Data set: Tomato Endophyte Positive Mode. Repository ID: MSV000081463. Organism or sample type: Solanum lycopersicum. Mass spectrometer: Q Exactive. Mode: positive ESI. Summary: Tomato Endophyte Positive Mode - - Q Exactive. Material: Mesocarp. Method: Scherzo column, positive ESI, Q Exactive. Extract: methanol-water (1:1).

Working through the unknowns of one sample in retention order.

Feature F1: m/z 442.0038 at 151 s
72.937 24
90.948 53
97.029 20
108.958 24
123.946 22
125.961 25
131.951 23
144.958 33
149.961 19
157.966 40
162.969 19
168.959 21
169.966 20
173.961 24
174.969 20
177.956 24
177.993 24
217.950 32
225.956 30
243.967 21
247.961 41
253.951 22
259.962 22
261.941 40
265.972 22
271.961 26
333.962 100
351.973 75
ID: Likely inorganic or metal-containing ion. (p = 0.80)

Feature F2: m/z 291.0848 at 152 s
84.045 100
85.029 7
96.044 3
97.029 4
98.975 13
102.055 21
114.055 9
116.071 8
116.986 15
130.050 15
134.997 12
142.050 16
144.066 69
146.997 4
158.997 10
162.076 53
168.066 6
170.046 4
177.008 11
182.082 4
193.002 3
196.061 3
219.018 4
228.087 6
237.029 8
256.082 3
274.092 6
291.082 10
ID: By mass alone: 168.066 C8H10NO3+, 144.066 C6H10NO3+, 142.050 C6H8NO3+, 130.050 C5H8NO3+, 116.071 C5H10NO2+, 114.055 C5H8NO2+, 102.055 C4H8NO2+, 85.029 C4H5O2+, 84.045 C4H6NO+. No formula scored well. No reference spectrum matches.

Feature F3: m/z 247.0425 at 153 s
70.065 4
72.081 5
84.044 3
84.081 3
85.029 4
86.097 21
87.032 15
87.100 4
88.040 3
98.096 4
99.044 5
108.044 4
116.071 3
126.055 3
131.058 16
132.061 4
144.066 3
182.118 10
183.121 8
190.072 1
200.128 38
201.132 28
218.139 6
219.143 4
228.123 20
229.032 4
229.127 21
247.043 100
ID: Losses from the precursor: H2O to 229.032. By mass alone: 126.055 C6H8NO2+, 88.040 C3H6NO2+, 85.029 C4H5O2+, 84.044 C4H6NO+. No formula scored well. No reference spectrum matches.

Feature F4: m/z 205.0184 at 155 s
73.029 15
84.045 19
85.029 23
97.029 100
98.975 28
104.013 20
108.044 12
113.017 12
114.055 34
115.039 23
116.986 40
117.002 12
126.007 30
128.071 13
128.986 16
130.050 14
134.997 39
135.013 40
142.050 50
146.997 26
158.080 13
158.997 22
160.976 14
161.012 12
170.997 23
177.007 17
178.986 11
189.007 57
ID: By mass alone: 115.039 C5H7O3+, 97.029 C5H5O2+, 85.029 C4H5O2+, 73.029 C3H5O2+. No formula scored well. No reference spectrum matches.

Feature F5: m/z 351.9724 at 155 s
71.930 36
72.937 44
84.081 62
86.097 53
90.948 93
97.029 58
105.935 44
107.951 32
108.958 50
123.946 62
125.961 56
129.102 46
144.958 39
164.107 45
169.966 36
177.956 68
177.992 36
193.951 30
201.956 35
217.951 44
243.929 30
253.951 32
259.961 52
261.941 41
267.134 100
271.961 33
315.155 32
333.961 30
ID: Likely inorganic or metal-containing ion. (p = 0.80)

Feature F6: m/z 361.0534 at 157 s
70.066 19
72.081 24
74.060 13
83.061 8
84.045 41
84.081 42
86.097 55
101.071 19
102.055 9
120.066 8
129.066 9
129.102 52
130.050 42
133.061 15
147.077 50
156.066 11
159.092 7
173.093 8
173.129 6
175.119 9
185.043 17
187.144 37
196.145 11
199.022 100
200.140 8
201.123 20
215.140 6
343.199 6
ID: By mass alone: 173.093 C7H13N2O3+, 159.092 C10H11N2+, 156.066 C7H10NO3+, 147.077 C5H11N2O3+, 130.050 C5H8NO3+, 129.102 C6H13N2O+, 129.066 C5H9N2O2+, 120.066 C4H10NO3+, 102.055 C4H8NO2+, 101.071 C4H9N2O+, 86.097 C5H12N+, 84.081 C5H10N+, 84.045 C4H6NO+, 83.061 C4H7N2+, 74.060 C3H8NO+, 72.081 C4H10N+, 70.066 C4H8N+. Candidate ion formulas, none certain: C9H15N4NaO8P+ 0.13. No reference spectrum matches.

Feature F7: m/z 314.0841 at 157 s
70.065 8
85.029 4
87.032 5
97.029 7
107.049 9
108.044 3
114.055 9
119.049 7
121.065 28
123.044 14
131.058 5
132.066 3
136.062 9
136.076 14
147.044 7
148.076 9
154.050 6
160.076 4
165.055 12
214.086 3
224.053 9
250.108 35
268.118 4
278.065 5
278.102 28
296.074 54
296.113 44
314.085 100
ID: Ion formula probably C11H17NNaO8+. A better scan would help confirm this. (p = 0.63).
Candidates for C11H17NO8 [M+Na]+, with the chance of each: 0.10 N-Fructosyl pyroglutamate, O=C(O)C1CCC(=O)N1CC1(O)OC(CO)C(O)C1O; 0.05 O=C(O)C1CCC(=O)N1CC1(O)OCC(O)C(O)C1O; 0.85 none of these
Annotated peaks: 70.065 = C4H8N+; 85.029 = C4H5O2+; 97.029 = C5H5O2+; 107.049 = C7H7O+; 108.044 = C6H6NO+; 114.055 = C5H8NO2+; 119.049 = C8H7O+; 121.065 = C8H9O+; 123.044 = C7H7O2+; 132.066 = C5H10NO3+; 136.076 = C8H10NO+; 147.044 = C9H7O2+; 148.076 = C9H10NO+; 154.050 = C7H8NO3+; 160.076 = C10H10NO+; 165.055 = C9H9O3+; 224.053 = C8H11NNaO5+ loss of C3H6O3; 296.074 = C11H15NNaO7+ loss of H2O; 314.085 = precursor

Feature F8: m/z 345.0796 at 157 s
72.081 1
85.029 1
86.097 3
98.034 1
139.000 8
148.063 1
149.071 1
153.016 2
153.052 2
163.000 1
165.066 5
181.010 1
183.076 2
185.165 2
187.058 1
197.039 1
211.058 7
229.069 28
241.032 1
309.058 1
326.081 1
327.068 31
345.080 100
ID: Losses from the precursor: H2O to 327.068. By mass alone: 86.097 C5H12N+. No formula scored well. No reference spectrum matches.

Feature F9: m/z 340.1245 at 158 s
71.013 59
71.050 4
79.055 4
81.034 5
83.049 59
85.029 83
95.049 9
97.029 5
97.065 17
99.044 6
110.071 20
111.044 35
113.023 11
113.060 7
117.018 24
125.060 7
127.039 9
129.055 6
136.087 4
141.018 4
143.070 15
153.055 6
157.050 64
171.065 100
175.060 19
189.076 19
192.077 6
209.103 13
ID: Ion C12H22NO10+, likely [M+NH4]+ of C12H18O10; structure open. (p = 0.76).
Candidates for C12H18O10 [M+NH4]+, with the chance of each: 0.17 Lepidimoic acid, CC1OC(O)C(OC2OC(C(=O)O)=CC(O)C2O)C(O)C1O; 0.03 CC(O)C(O)C(O)C(C=O)OC1OC(C(=O)O)=CC(O)C1O; 0.80 none of these
Annotated peaks: 71.013 = C3H3O2+; 71.050 = C4H7O+; 79.055 = C6H7+; 81.034 = C5H5O+; 83.049 = C5H7O+; 85.029 = C4H5O2+; 95.049 = C6H7O+; 97.029 = C5H5O2+; 97.065 = C6H9O+; 99.044 = C5H7O2+; 111.044 = C6H7O2+; 113.023 = C5H5O3+; 113.060 = C6H9O2+; 117.018 = C4H5O4+; 125.060 = C7H9O2+; 127.039 = C6H7O3+; 129.055 = C6H9O3+; 141.018 = C6H5O4+; 143.070 = C7H11O3+; 153.055 = C8H9O3+; 157.050 = C7H9O4+; 171.065 = C8H11O4+; 175.060 = C7H11O5+; 189.076 = C8H13O5+

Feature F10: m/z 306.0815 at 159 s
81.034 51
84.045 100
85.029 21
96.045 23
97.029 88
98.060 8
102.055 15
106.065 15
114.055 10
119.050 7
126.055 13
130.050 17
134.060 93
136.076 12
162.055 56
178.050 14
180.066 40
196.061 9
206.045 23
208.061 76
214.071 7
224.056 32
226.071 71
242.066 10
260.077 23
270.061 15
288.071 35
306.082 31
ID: Reads as calcium adduct ion (CaC5H20N3O9+). (p = 0.52)

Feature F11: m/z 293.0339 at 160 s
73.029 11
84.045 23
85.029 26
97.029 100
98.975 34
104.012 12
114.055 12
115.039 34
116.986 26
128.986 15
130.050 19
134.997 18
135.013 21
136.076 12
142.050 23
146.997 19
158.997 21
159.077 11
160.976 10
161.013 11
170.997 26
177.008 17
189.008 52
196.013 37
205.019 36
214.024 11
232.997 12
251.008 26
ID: Reads as calcium adduct ion (CaC9H16NO5Cl+). (p = 0.62)

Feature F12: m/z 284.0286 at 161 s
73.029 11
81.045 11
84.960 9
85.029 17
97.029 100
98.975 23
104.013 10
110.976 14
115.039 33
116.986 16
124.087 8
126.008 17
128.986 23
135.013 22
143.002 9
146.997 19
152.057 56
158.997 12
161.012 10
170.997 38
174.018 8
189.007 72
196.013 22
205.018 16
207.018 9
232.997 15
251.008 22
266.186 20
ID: By mass alone: 97.029 C5H5O2+, 81.045 C4H5N2+, 73.029 C3H5O2+. No formula scored well. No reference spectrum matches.

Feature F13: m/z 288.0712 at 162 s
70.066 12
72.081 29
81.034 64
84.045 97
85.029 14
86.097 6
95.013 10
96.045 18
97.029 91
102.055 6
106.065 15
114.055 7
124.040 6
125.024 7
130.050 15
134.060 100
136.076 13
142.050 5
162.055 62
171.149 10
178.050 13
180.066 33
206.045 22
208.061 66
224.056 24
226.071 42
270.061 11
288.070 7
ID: Ion formula probably C11H14NO8+. Likely class: Carboxylic acids and derivatives. A better scan would help confirm this. (p = 0.87).
Annotated peaks: 70.066 = C4H8N+; 72.081 = C4H10N+; 81.034 = C5H5O+; 84.045 = C4H6NO+; 85.029 = C4H5O2+; 95.013 = C5H3O2+; 96.045 = C5H6NO+; 97.029 = C5H5O2+; 102.055 = C4H8NO2+; 106.065 = C7H8N+; 114.055 = C5H8NO2+; 124.040 = C6H6NO2+; 125.024 = C6H5O3+; 130.050 = C5H8NO3+; 134.060 = C8H8NO+; 136.076 = C8H10NO+; 142.050 = C6H8NO3+; 162.055 = C9H8NO2+; 178.050 = C9H8NO3+; 180.066 = C9H10NO3+; 206.045 = C10H8NO4+ loss of CH6O4; 208.061 = C10H10NO4+ loss of CH4O4; 224.056 = C10H10NO5+ loss of CH2O2 + H2O; 226.071 = C10H12NO5+ loss of CH2O3; 270.061 = C11H12NO7+ loss of H2O; 288.070 = precursor

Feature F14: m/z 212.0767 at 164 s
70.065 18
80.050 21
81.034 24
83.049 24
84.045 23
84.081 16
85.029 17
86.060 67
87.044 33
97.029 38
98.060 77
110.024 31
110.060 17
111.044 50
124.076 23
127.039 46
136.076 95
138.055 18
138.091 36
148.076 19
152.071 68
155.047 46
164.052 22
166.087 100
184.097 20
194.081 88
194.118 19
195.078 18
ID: Composition C6H14NO7+; not identified further. Another ion of the same compound would help confirm this. Some main peaks are unassigned, so the spectrum may be mixed.

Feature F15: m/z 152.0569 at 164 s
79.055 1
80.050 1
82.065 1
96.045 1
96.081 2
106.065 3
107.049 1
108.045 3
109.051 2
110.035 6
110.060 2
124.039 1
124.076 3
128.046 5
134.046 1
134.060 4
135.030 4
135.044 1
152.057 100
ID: Composition C5H6N5O+; not identified further.

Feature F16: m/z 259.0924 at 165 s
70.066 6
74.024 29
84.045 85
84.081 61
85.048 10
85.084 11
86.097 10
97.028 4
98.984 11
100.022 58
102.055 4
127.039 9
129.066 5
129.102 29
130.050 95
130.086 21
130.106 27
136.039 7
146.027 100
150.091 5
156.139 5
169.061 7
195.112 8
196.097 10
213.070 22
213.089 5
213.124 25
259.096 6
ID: Composition C10H15N2O6+; not identified further. A better scan would help confirm this. (p = 0.98).
Annotated peaks: 70.066 = C4H8N+; 74.024 = C2H4NO2+; 84.045 = C4H6NO+; 84.081 = C5H10N+; 86.097 = C5H12N+; 97.028 = C5H5O2+; 102.055 = C4H8NO2+; 127.039 = C6H7O3+; 129.066 = C5H9N2O2+; 129.102 = C6H13N2O+; 130.050 = C5H8NO3+; 130.086 = C6H12NO2+; 136.039 = C7H6NO2+; 150.091 = C9H12NO+; 169.061 = C7H9N2O3+ loss of C3H6O3

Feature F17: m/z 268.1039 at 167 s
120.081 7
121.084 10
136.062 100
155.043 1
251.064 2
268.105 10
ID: Ion C10H14N5O4+, likely [M+H]+ of C10H13N5O4; structure open. (p = 0.71).
Candidates for C10H13N5O4 [M+H]+, with the chance of each: 0.12 2-(6-aminopurin-9-yl)-5-methoxyoxolane-3,4-diol, COC1OC(n2cnc3c(N)ncnc32)C(O)C1O; 0.06 Adenosine, Nc1ncnc2c1ncn2C1OC(CO)C(O)C1O; 0.05 2-(hydroxymethyl)-5-(2-imino-1H-purin-9-yl)oxolane-3,4-diol, N=c1nc2c(c[nH]1)ncn2C1OC(CO)C(O)C1O; 0.77 none of these
Annotated peaks: 120.081 = C8H10N+; 136.062 = C5H6N5+; 268.105 = precursor

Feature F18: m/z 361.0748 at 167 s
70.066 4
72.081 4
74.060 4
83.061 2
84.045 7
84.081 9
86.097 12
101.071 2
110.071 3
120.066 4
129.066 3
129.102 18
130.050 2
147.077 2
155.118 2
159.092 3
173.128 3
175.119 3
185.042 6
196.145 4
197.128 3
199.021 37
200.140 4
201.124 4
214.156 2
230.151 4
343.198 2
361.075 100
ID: Losses from the precursor: C6H10O5 to 199.021, C6H8O6 to 185.042. By mass alone: 159.092 C10H11N2+, 147.077 C5H11N2O3+, 130.050 C5H8NO3+, 129.102 C6H13N2O+, 129.066 C5H9N2O2+, 120.066 C4H10NO3+, 110.071 C5H8N3+, 101.071 C4H9N2O+, 86.097 C5H12N+, 84.081 C5H10N+, 84.045 C4H6NO+, 83.061 C4H7N2+, 74.060 C3H8NO+, 72.081 C4H10N+, 70.066 C4H8N+. No formula scored well. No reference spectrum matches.

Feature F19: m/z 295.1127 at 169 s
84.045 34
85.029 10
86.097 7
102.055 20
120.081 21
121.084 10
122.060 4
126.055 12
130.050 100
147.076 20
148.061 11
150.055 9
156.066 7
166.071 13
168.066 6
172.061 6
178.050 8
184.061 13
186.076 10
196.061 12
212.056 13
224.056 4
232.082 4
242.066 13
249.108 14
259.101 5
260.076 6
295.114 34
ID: Ion formula probably C10H19N2O8+. Likely class: Carboxylic acids and derivatives. (p = 0.72).
Annotated peaks: 84.045 = C4H6NO+; 85.029 = C4H5O2+; 86.097 = C5H12N+; 102.055 = C4H8NO2+; 120.081 = C8H10N+; 122.060 = C7H8NO+; 126.055 = C6H8NO2+; 130.050 = C5H8NO3+; 147.076 = C5H11N2O3+; 148.061 = C5H10NO4+; 150.055 = C8H8NO2+; 156.066 = C7H10NO3+; 166.071 = C5H12NO5+; 168.066 = C8H10NO3+; 172.061 = C7H10NO4+; 178.050 = C9H8NO3+; 184.061 = C8H10NO4+; 186.076 = C8H12NO4+; 196.061 = C9H10NO4+ loss of CH9NO4; 212.056 = C9H10NO5+ loss of CH9NO3; 224.056 = C10H10NO5+ loss of H9NO3; 232.082 = C9H14NO6+ loss of CH5NO2; 242.066 = C10H12NO6+ loss of 2 H2O + NH3; 249.108 = C9H17N2O6+ loss of CH2O2; 260.076 = C10H14NO7+ loss of H2O + NH3; 295.114 = precursor
